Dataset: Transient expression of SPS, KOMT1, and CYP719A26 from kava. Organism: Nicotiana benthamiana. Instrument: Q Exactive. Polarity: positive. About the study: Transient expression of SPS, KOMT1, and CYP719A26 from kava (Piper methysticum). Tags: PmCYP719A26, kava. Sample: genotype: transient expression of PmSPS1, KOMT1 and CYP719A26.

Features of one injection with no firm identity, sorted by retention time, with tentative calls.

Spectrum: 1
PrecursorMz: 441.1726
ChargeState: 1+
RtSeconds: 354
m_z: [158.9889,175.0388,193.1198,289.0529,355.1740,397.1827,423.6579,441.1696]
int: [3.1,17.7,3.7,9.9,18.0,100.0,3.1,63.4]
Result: Precursor loses CO2 to 397.1827. Ranked ion formulas (unconfirmed): C19H30NaO10+ (score 0.78, explains 85%). If right, neutral C19H30O10, [M+Na]+. If C19H30NaO10+: fragment formulas: 397.1827 C18H30NaO8+, 355.1740 C18H27O7+, 289.0529 C9H14NaO9+, 175.0388 C10H7O3+. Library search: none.

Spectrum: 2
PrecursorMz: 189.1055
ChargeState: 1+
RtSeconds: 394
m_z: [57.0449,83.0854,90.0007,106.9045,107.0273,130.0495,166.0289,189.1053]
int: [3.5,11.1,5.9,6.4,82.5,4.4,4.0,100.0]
assignment: ["C2H5N2+","C6H11+","C2H4NOS+ (C6H13N lost)",null,"C2H7N2OS+ (C6H10 lost)",null,null,"C8H17N2OS+ precursor"]
Result: Tentative composition C8H17N2OS+. Estimated probability 0.55.
Structure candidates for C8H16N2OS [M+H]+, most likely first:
- 2-amino-N-cyclohexyl-2-sulfanylacetamide, NC(S)C(=O)NC1CCCCC1 19%
- other 81%

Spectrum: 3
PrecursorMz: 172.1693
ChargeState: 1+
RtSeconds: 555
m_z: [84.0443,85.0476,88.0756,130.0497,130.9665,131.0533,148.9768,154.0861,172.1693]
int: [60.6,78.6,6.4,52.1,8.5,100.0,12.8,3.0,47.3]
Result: Tentative composition C10H22NO+. The call may need more than this one scan. Some main peaks are unassigned, so the spectrum may be mixed.

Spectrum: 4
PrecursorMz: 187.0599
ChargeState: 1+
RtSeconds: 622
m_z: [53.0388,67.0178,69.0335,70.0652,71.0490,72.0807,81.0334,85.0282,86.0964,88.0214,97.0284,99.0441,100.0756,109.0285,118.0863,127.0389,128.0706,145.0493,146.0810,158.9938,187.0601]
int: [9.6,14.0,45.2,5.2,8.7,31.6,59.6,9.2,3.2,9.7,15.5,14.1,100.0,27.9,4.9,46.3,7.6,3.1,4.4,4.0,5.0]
assignment: ["C4H5+","C4H3O+","C4H5O+",null,"C4H7O+",null,"C5H5O+","C4H5O2+",null,null,"C5H5O2+ (C3H6O3 lost)","C5H7O2+ (C3H4O3 lost)",null,"C6H5O2+ (C2H6O3 lost)",null,"C6H7O3+ (C2H4O2 lost)",null,null,null,null,"C8H11O5+ precursor"]
Result: Composition C8H11O5+; not identified further. Estimated probability 1.00.
Structure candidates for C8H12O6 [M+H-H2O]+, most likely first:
- CC(=O)OC1C(O)C2COC(O2)C1O 24%
- CC(=O)OC1C2OCC(O2)C(O)C1O 23%
- other 53%

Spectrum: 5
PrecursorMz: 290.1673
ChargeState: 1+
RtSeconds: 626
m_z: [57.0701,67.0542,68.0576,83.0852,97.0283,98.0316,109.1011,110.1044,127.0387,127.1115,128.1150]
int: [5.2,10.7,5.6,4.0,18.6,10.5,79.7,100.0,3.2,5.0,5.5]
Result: Tentative composition C14H25O6+. What was isolated is the M+1 isotope of that ion.

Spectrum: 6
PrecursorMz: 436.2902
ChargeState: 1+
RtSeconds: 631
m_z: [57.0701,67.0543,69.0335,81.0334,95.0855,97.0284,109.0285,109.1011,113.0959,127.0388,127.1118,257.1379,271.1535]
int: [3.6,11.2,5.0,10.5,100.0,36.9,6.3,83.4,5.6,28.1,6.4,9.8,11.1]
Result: Ranked ion formulas (unconfirmed): C21H42NO8+ (score 0.86, explains 89%). If right, neutral C21H38O8, [M+NH4]+. If C21H42NO8+: peaks explained: 127.1118 C8H15O+, 127.0388 C6H7O3+, 113.0959 C7H13O+, 109.1011 C8H13+, 109.0285 C6H5O2+, 97.0284 C5H5O2+, 95.0855 C7H11+, 81.0334 C5H5O+, 69.0335 C4H5O+, 67.0543 C5H7+. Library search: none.
